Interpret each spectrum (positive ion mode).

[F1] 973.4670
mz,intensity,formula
335.238,12,C24H31O+
353.248,39,C24H33O2+
354.252,2,
371.258,100,C24H35O3+
372.262,6,
Assignment: Best ion formula, uncertain: C48H77O16S2+. Class: Steroids and steroid derivatives. This ion alone may not settle the call. Confidence 0.75. RT 19.1 min.

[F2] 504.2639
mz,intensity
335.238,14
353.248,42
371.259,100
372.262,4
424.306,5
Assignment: Best ion formula, uncertain: C24H42NO8S+. RT 19.1 min.

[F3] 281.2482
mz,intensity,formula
57.071,25,C4H9+
67.055,16,C5H7+
69.973,12,
71.050,16,C4H7O+
71.086,41,C5H11+
81.071,55,C6H9+
82.900,11,
83.086,37,C6H11+
85.029,58,C4H5O2+
85.102,23,C6H13+
95.086,79,C7H11+
97.102,25,C7H13+
99.045,15,C5H7O2+
109.102,70,C8H13+
123.118,12,C9H15+
130.854,11,
139.921,10,
147.117,16,C11H15+
188.954,12,
263.146,100,
281.247,23,C18H33O2+ precursor
Assignment: The ion is C18H33O2+. Confidence 1.00. RT 19.1 min.

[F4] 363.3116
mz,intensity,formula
51.079,3,
57.071,10,C4H9+
71.086,24,C5H11+
78.047,4,
85.102,19,C6H13+
89.060,100,
133.086,27,
251.048,39,
255.237,5,
309.996,5,
329.034,5,
Assignment: [M+H]+ of C20H42O5; probably 3,6,9,12-Tetraoxatetracosan-1-ol, CCCCCCCCCCCCOCCOCCOCCOCCO or a near isomer. Class: Organooxygen compounds. Confidence 0.87. RT 19.2 min.
Structure candidates for C20H42O5 [M+H]+, most likely first: 3,6,9,12-Tetraoxatetracosan-1-ol, CCCCCCCCCCCCOCCOCCOCCOCCO, p=0.87; something else, p=0.13

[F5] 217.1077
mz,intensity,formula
55.055,11,C4H7+
61.920,4,
69.071,5,C5H9+
79.989,4,
83.050,10,C5H7O+
89.061,10,C4H9O2+
101.061,9,C5H9O2+
111.045,66,C6H7O2+
111.118,7,C8H15+
129.056,7,C6H9O3+ loss of C4H8O2
153.136,4,
155.071,98,C8H11O3+ loss of C2H6O2
173.081,100,C8H13O4+ loss of C2H4O
199.097,6,C10H15O4+ loss of H2O
217.107,93,C10H17O5+ precursor
Assignment: [M+H]+ of C10H16O5; best candidate, uncertain: Lactone G (AA-DEG), O=C1CCCCC(=O)OCCOCCO1. Confidence 0.61. RT 19.2 min.
Structure candidates for C10H16O5 [M+H]+, most likely first: Lactone G (AA-DEG), O=C1CCCCC(=O)OCCOCCO1, p=0.61; something else, p=0.39

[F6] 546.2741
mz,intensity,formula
61.015,5,
61.051,5,
62.038,5,
95.106,5,
168.993,7,
262.173,6,
307.148,6,
329.244,6,
335.235,11,
347.984,5,
353.248,34,C24H33O2+
366.275,6,
371.258,100,C24H35O3+
413.307,7,
492.251,6,
Assignment: Best ion formula, uncertain: C26H44NO9S+. This ion alone may not settle the call. Confidence 0.68. RT 19.2 min.

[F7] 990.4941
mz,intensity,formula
335.238,7,C24H31O+
353.248,40,C24H33O2+
371.259,100,C24H35O3+
372.262,3,
389.269,9,C24H37O4+
406.295,4,
424.307,38,
Assignment: Best ion formula, uncertain: C48H80NO16S2+. This ion alone may not settle the call. Confidence 0.53. RT 19.2 min.

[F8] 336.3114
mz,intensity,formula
57.071,12,C4H9+
71.087,15,C5H11+
81.071,9,C6H9+
85.102,12,C6H13+
89.060,100,
133.087,29,
151.097,41,C6H15O4+
Assignment: [M+NH4]+ of C18H38O4; probably Triethylene Glycol Monododecyl Ether, CCCCCCCCCCCCOCCOCCOCCO or a near isomer. Class: Organooxygen compounds. Confidence 0.78. RT 19.2 min.
Structure candidates for C18H38O4 [M+NH4]+, most likely first: Triethylene Glycol Monododecyl Ether, CCCCCCCCCCCCOCCOCCOCCO, p=0.78; 2-[2-[2-(10-methylundecoxy)ethoxy]ethoxy]ethanol, CC(C)CCCCCCCCCOCCOCCOCCO, p=0.03; something else, p=0.19

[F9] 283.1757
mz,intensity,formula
57.071,52,C4H9+
67.055,26,C5H7+
69.071,76,C5H9+
71.050,24,C4H7O+
71.086,47,C5H11+
81.071,66,C6H9+
83.086,48,C6H11+
85.102,26,C6H13+
89.061,92,C4H9O2+
95.086,100,C7H11+
97.066,31,C6H9O+
97.102,47,C7H13+
101.061,28,C5H9O2+
109.102,63,C8H13+
111.118,22,C8H15+
121.102,34,C9H13+
123.117,23,C9H15+
133.087,33,C6H13O3+
135.117,44,C10H15+
149.133,29,C11H17+
247.243,23,
265.254,32,
Assignment: C12H27O7+; most likely C12H26O7 as [M+H]+. No structure assigned. Confidence 0.76. RT 19.3 min.
Structure candidates for C12H26O7 [M+H]+, most likely first: Hexaethylene glycol, OCCOCCOCCOCCOCCOCCO, p=0.29; something else, p=0.71

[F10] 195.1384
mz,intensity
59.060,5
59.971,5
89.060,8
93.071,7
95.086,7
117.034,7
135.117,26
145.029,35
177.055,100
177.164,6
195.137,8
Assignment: C12H19O2+; most likely C12H18O2 as [M+H]+. No structure assigned. Some main peaks are unassigned, so the spectrum may be mixed. RT 19.3 min.

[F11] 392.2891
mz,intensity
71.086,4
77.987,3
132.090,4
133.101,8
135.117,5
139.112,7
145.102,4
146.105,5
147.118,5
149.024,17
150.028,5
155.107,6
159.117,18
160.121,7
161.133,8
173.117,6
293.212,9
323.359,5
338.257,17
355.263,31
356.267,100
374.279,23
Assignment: Best ion formula, uncertain: C24H39O4+. What was isolated is the M+1 isotope of that ion. RT 19.3 min.

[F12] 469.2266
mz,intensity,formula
81.071,6,C6H9+
129.877,5,
138.185,5,
197.132,29,C15H17+
299.202,7,C20H27O2+
311.199,7,
317.226,7,
335.239,12,
353.248,100,
371.259,88,C24H35O3+ loss of H2O4S
Assignment: Best ion formula, uncertain: C24H37O7S+. This ion alone may not settle the call. Confidence 0.68. RT 19.3 min.

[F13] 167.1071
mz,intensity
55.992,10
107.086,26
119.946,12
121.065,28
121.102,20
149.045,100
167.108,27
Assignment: C10H15O2+; most likely C10H14O2 as [M+H]+. No structure assigned. RT 19.3 min.

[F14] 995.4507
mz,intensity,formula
337.253,6,
353.248,11,
354.253,6,
355.264,100,
356.267,41,
357.273,2,
371.259,22,
372.263,17,
373.274,88,
374.278,37,
374.322,2,
391.285,5,
411.253,36,C24H36NaO4+
411.307,2,
424.308,7,
425.311,6,
426.317,2,
429.262,24,
Assignment: C48H76NaO16S2+; most likely C24H38O8S as [2M+Na]+. No structure assigned. This ion alone may not settle the call. Confidence 0.79. RT 19.3 min.

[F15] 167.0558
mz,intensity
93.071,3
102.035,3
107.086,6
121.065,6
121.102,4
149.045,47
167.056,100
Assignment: Reads as siloxane background ion. Confidence 0.95. RT 19.3 min.

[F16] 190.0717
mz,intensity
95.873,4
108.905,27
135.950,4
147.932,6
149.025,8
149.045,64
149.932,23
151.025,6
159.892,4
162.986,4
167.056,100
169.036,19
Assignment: Reads as siloxane background ion. Confidence 0.95. RT 19.3 min.

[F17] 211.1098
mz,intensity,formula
57.071,12,C4H9+
69.071,4,
71.086,12,C5H11+
81.070,3,
98.985,100,H4O4P+
105.034,13,
109.102,3,
123.118,4,
133.102,6,
135.118,2,
147.117,5,
151.112,3,
175.113,3,
175.149,5,
183.838,2,
193.123,5,
Assignment: Tentatively Di-n-butyl phosphate, CCCCOP(=O)(O)OCCCC or a related isomer (C8H19O4P, [M+H]+). Class: Organic phosphoric acids and derivatives. Confidence 0.51. RT 19.4 min.
Structure candidates for C8H19O4P [M+H]+, most likely first: Di-n-butyl phosphate, CCCCOP(=O)(O)OCCCC, p=0.37; something else, p=0.63

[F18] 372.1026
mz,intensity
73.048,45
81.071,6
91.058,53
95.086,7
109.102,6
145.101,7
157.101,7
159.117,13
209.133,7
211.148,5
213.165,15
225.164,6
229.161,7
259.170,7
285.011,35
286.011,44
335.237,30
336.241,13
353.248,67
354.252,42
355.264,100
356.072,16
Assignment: By mass alone: 159.117 C12H15+, 157.101 C12H13+, 109.102 C8H13+, 95.086 C7H11+, 81.071 C6H9+. RT 19.4 min.

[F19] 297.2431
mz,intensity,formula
57.071,31,C4H9+
67.055,19,C5H7+
69.071,64,C5H9+
71.087,28,C5H11+
81.070,29,C6H9+
83.086,76,C6H11+
85.102,22,C6H13+
94.882,20,
95.086,83,C7H11+
97.065,23,C6H9O+
97.102,37,C7H13+
109.102,16,C8H13+
123.117,35,C9H15+
126.977,17,
155.154,15,
240.007,18,
254.243,19,
279.142,22,
279.232,72,C18H31O2+ loss of H2O
281.053,100,
283.031,61,
Assignment: C18H33O3+; most likely C18H32O3 as [M+H]+. No structure assigned. Confidence 0.79. RT 19.4 min.

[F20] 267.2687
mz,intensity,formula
55.055,7,C4H7+
57.071,20,C4H9+
60.025,3,
67.055,24,C5H7+
69.071,24,C5H9+
71.050,7,C4H7O+
71.086,14,C5H11+
81.071,61,C6H9+
83.086,46,C6H11+
85.066,4,C5H9O+
85.102,9,C6H13+
95.086,100,C7H11+
97.102,32,C7H13+
98.985,54,
99.081,4,C6H11O+
109.102,60,C8H13+
111.118,8,C8H15+
111.858,3,
123.117,24,C9H15+
137.133,5,C10H17+
177.788,3,
257.172,4,
Assignment: Tentatively the lipid FOH 18:2 (C18H34O, [M+H]+). Confidence 0.53. RT 19.4 min.

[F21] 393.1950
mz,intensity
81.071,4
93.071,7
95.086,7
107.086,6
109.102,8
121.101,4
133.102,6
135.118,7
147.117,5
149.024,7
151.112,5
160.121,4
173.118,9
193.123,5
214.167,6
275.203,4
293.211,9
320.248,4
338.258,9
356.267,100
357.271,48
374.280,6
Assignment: By mass alone: 147.117 C11H15+, 135.118 C10H15+, 133.102 C10H13+, 109.102 C8H13+, 107.086 C8H11+, 95.086 C7H11+, 93.071 C7H9+. RT 19.5 min.

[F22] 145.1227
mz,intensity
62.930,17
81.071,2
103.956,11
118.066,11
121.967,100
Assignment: C8H17O2+; most likely C8H16O2 as [M+H]+. No structure assigned. Some main peaks are unassigned, so the spectrum may be mixed. RT 19.5 min.

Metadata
Source: Mus musculus
Acquired on: Q-Exactive
Study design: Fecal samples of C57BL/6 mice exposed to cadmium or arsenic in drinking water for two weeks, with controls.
Method: nanoLC Q-Exactive positive DDA
Medium: drinking water
Material: feces
Strain: C57BL/6
Time: 2 weeks exposure
Study: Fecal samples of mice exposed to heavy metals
